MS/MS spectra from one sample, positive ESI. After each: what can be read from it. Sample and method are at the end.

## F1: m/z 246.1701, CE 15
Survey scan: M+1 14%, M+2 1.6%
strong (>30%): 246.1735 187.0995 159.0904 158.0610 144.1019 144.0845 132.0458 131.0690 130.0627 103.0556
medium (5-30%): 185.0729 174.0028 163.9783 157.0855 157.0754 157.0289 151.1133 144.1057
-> Tentative composition C12H24NO4+. This scan alone may not settle the call. Elutes at 2.3 min.

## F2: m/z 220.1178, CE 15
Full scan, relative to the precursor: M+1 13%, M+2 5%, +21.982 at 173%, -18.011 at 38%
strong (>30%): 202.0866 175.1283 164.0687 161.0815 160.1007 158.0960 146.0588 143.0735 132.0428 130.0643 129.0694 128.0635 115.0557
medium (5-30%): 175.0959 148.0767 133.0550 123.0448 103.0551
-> Ion formula C9H18NO5+; adduct and structure open. This scan alone may not settle the call. Much of the strong signal is not assigned to this ion. Elutes at 2.0 min.

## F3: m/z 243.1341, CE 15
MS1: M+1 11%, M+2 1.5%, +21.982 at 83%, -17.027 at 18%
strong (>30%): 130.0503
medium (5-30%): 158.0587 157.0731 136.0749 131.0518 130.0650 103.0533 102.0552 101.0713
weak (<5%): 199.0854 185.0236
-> Likely formula C11H18N2O4 ([M+H]+, ion C11H19N2O4+). Class: Carboxylic acids and derivatives. (p = 0.90). Elutes at 2.3 min.
Ranked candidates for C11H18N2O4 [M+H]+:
C=CCCCC(=O)NC(CCC(N)=O)C(=O)O (in silico), p=0.16
something else, p=0.84
Annotated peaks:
136.0749 C8H10NO+
130.0650 C9H8N+
130.0503 C5H8NO3+
103.0533 C8H7+
102.0552 C4H8NO2+
101.0713 C4H9N2O+

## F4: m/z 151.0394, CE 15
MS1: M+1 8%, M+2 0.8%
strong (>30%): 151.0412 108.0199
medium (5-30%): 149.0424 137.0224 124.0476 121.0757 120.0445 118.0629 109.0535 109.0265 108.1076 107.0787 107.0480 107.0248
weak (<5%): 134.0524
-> Tentative composition C8H7O3+. This scan alone may not settle the call. (p = 0.73). Elutes at 2.1 min.
Ranked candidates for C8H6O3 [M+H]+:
Cc1cc(O)c2c(c1C=O)O2, p=0.04
2-acetyl-4-methyl-3-oxabicyclo[3.1.0]hexa-1,4-dien-6-one, CC(=O)c1oc(C)c2c(=O)c12, p=0.03
3-acetylcyclohexa-3,5-diene-1,2-dione, CC(=O)C1=CC=CC(=O)C1=O, p=0.03
something else, p=0.90
Annotated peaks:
137.0224 C7H5O3+ (CH2 lost)
107.0480 C7H7O+ (CO2 lost)

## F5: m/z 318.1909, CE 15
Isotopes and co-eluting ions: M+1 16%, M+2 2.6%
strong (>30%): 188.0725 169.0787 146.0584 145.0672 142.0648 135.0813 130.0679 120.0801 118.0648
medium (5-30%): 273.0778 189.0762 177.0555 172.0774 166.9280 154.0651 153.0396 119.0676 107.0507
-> Ion formula C15H28NO6+; adduct and structure open. This scan alone may not settle the call. Much of the strong signal is not assigned to this ion. Elutes at 2.2 min.

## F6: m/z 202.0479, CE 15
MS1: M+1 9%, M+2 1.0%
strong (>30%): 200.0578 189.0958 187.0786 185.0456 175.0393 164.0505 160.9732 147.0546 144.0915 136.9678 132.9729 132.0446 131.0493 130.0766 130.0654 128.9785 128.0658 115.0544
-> Tentative composition C9H9NNaO3+. This ion alone may not settle the call. Much of the strong signal is not assigned to this ion. Elutes at 2.4 min.

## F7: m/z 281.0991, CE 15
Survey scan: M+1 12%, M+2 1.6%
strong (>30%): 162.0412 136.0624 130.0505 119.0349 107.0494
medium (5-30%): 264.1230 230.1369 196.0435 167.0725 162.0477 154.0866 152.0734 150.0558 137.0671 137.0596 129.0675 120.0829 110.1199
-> Tentative composition C10H13N6O4+. (p = 0.84). Elutes at 2.0 min.
Ranked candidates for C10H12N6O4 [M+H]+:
3-hydroxy-2-(7H-purin-6-ylcarbamoylamino)butanoic acid, CC(O)C(NC(=O)Nc1ncnc2nc[nH]c12)C(=O)O, p=0.29
5-(6-aminopurin-9-yl)-3,4-dihydroxyoxolane-2-carboxamide, NC(=O)C1OC(n2cnc3c(N)ncnc32)C(O)C1O, p=0.05
something else, p=0.66
Annotated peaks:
162.0412 C6H4N5O+
136.0624 C5H6N5+
130.0505 C5H8NO3+

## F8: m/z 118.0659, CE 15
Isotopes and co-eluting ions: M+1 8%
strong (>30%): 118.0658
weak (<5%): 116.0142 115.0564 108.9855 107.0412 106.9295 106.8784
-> Tentative composition C8H8N+. This scan alone may not settle the call. Elutes at 2.4 min.

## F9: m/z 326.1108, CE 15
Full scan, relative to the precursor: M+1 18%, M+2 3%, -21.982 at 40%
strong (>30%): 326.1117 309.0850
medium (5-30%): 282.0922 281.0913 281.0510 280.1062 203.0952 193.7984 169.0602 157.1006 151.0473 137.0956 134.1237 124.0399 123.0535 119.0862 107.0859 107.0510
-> Likely indol-3-ylacetylglutamine, NC(=O)CCC(NC(=O)Cc1c[nH]c2ccccc12)C(=O)O (C15H17N3O4, [M+Na]+). Class: Carboxylic acids and derivatives. This scan alone may not settle the call. (p = 0.70). Elutes at 2.5 min.
Ranked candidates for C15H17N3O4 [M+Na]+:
indol-3-ylacetylglutamine, NC(=O)CCC(NC(=O)Cc1c[nH]c2ccccc12)C(=O)O, p=0.70
NC(=O)CCC(NC(=O)Cc1cc2ccccc2[nH]1)C(=O)O, p=0.03
something else, p=0.27
Annotated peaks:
326.1117 precursor
309.0850 C15H14N2NaO4+ (NH3 lost)
281.0913 C14H14N2NaO3+ (CH3NO lost)
280.1062 C14H15N3NaO2+ (CH2O2 lost)
169.0602 C7H9N2O3+
157.1006 C12H13+
151.0473 C5H8N2NaO2+
137.0956 C9H13O+
124.0399 C6H6NO2+
123.0535 C4H8N2NaO+
119.0862 C9H11+
107.0859 C8H11+

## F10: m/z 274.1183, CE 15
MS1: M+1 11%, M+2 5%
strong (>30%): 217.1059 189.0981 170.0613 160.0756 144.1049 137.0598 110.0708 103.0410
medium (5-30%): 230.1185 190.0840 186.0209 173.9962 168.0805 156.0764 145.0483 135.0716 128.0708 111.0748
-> Likely formula C14H15N3O3 ([M+H]+, ion C14H16N3O3+). Class: Carboxylic acids and derivatives. This scan alone may not settle the call. (p = 0.92). Elutes at 2.0 min.
Ranked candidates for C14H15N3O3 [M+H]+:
O=C(Cc1ccccc1)NC(Cc1cnc[nH]1)C(=O)O, p=0.45
something else, p=0.55
Annotated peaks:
170.0613 C11H8NO+
168.0805 C12H10N+
160.0756 C10H10NO+
156.0764 C6H10N3O2+
137.0598 C8H9O2+
128.0708 C6H10NO2+
110.0708 C5H8N3+

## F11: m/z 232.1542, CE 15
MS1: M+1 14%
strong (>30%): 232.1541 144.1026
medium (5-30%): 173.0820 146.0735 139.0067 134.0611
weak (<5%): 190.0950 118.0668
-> Tentative composition C11H22NO4+. (p = 0.60). Elutes at 2.0 min.
Annotated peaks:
232.1541 precursor
173.0820 C8H13O4+ (C3H9N lost)
144.1026 C7H14NO2+ (C4H8O2 lost)
134.0611 C8H8NO+ (C3H14O3 lost)

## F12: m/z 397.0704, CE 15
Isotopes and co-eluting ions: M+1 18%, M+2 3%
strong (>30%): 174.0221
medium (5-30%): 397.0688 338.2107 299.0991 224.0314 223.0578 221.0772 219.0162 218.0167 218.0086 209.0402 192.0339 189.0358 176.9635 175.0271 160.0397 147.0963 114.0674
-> Ranked ion formulas (unconfirmed): C16H17N2O8S+ (score 0.34, explains 88%). Elutes at 2.4 min.

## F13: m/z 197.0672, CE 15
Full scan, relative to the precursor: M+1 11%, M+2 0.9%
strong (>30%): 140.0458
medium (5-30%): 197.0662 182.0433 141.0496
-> Likely formula C7H8N4O3 ([M+H]+, ion C7H9N4O3+). Class: Imidazopyrimidines. This scan alone may not settle the call. (p = 0.93). Elutes at 1.9 min.
Ranked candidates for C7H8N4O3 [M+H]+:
1,7-dimethyluric acid, Cn1c(=O)[nH]c2[nH]c(=O)n(C)c2c1=O, p=0.41
COc1nc2[nH]c(O)nc2c(=O)n1C (in silico), p=0.05
1,9-dimethyluric acid, Cn1c(=O)[nH]c2c([nH]c(=O)n2C)c1=O, p=0.04
something else, p=0.50
Annotated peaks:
197.0662 precursor
140.0458 C5H6N3O2+ (C2H3NO lost)

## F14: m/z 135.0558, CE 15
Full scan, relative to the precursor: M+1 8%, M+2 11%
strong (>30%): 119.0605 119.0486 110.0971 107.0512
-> Tentative composition C7H7N2O+. This scan alone may not settle the call. Elutes at 2.1 min.

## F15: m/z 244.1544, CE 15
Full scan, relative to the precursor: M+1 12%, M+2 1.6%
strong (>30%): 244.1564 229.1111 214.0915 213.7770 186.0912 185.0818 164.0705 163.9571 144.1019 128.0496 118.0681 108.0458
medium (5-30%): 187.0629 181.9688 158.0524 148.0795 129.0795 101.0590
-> Tentative composition C12H22NO4+. This scan alone may not settle the call. Much of the strong signal is not assigned to this ion. Elutes at 2.1 min.

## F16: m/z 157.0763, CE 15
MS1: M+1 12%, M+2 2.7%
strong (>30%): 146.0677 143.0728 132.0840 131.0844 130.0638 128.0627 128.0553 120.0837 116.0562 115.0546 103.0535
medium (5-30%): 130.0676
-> Ion formula C10H9N2+; adduct and structure open. This scan alone may not settle the call. Much of the strong signal is not assigned to this ion. Elutes at 2.4 min.

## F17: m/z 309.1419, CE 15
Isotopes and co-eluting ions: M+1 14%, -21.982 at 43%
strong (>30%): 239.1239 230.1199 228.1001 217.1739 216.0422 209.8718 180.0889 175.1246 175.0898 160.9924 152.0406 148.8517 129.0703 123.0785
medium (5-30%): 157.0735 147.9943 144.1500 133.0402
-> Small ions: 144.1500 C7H18N3+, 129.0703 C10H9+. Elutes at 2.2 min.

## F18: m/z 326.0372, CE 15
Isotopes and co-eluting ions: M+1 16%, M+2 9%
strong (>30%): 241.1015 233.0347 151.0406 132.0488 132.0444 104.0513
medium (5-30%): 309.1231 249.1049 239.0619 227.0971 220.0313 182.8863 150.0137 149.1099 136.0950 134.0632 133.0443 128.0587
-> Tentative composition C11H12N5O3S2+. This scan alone may not settle the call. Elutes at 2.0 min.

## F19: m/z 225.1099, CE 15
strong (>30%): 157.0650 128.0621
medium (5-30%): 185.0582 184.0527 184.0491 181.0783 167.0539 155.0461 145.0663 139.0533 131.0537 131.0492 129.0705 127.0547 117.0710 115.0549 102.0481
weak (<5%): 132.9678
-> No confident match or formula. Elutes at 2.5 min.

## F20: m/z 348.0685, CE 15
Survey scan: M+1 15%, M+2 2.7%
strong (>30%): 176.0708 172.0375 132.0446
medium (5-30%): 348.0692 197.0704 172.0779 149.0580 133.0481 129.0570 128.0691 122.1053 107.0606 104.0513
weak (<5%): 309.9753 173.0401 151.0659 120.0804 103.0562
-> Likely formula C14H15NO8 ([M+Na]+, ion C14H15NNaO8+). Class: Organooxygen compounds. This scan alone may not settle the call. (p = 0.72). Elutes at 2.0 min.
Annotated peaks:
348.0692 precursor
176.0708 C10H10NO2+
172.0375 C8H7NNaO2+
149.0580 C7H10NaO2+
132.0446 C8H6NO+
120.0804 C8H10N+

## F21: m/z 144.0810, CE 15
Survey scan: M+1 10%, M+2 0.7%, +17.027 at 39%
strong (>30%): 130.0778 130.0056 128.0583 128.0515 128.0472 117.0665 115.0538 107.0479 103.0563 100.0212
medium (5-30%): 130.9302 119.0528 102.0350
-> Ion formula C10H10N+; adduct and structure open. This scan alone may not settle the call. Much of the strong signal is not assigned to this ion. Elutes at 2.3 min.

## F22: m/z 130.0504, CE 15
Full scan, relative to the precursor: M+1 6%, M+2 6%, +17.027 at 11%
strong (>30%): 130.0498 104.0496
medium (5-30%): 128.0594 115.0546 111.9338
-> Tentative composition C5H8NO3+. May be an in-source fragment. Much of the strong signal is not assigned to this ion. Elutes at 2.3 min.

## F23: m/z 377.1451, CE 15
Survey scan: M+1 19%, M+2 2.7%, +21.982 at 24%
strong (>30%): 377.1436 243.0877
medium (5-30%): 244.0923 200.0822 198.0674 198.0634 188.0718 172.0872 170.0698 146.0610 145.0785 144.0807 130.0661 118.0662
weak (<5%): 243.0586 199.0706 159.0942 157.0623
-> Likely Riboflavin, Cc1cc2nc3c(=O)[nH]c(=O)nc-3n(CC(O)C(O)C(O)CO)c2cc1C (C17H20N4O6, [M+H]+). Class: Pteridines and derivatives. (p = 0.83). Elutes at 2.3 min.
Ranked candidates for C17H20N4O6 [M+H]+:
Riboflavin, Cc1cc2nc3c(=O)[nH]c(=O)nc-3n(CC(O)C(O)C(O)CO)c2cc1C, p=0.83
something else, p=0.17
Annotated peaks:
377.1436 precursor
200.0822 C11H10N3O+
198.0674 C11H8N3O+
188.0718 C11H10NO2+
172.0872 C10H10N3+
157.0623 C6H9N2O3+
146.0610 C9H8NO+
144.0807 C10H10N+
130.0661 C9H8N+
118.0662 C8H8N+

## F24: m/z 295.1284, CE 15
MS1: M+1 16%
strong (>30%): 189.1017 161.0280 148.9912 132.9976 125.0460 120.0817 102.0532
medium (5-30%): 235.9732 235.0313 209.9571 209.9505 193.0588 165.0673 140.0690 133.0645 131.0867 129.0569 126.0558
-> Tentative composition C14H19N2O5+. Much of the strong signal is not assigned to this ion. Elutes at 2.2 min.

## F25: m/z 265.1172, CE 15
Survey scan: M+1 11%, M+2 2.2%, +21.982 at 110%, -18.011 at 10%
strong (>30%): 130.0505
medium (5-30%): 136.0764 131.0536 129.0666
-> Likely formula C11H18N2O4 ([M+Na]+, ion C11H18N2NaO4+). Class: Carboxylic acids and derivatives. This ion alone may not settle the call. (p = 0.83). Elutes at 2.4 min.
Annotated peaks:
136.0764 C8H10NO+
130.0505 C5H8NO3+

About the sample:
Instrument: Waters SYNAPT G2-S
